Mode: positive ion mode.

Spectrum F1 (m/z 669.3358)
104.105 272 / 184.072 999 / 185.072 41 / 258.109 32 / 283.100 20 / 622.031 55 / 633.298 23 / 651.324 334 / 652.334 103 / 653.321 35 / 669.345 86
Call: Losses from the precursor: H2O to 651.324. No confident formula. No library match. Retention 4.3 min.

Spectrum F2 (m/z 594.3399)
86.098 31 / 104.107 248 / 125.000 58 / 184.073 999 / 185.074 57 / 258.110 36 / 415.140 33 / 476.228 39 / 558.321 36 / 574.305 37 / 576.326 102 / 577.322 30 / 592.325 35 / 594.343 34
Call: Tentative formulas, best first: C28H53NO10P+ 0.80. If right, neutral C28H52NO10P, [M+H]+. Assuming C28H53NO10P+: peaks explained: 576.326 C28H51NO9P+, 125.000 C2H6O4P+, 104.107 C5H14NO+. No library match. Retention 4.3 min.

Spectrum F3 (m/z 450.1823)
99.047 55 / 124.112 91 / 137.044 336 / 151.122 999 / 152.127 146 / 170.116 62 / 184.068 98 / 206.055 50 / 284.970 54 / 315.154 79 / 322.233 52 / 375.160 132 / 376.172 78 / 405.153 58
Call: Low-mass fragments fit 151.122 C9H15N2+, 124.112 C8H14N+. No confident formula. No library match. Retention 4.7 min.

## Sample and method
Sample origin: Homo sapiens
Instrument: maXis
Sample metadata: material: plasma
Project: S aureus infection biomarkers
Repository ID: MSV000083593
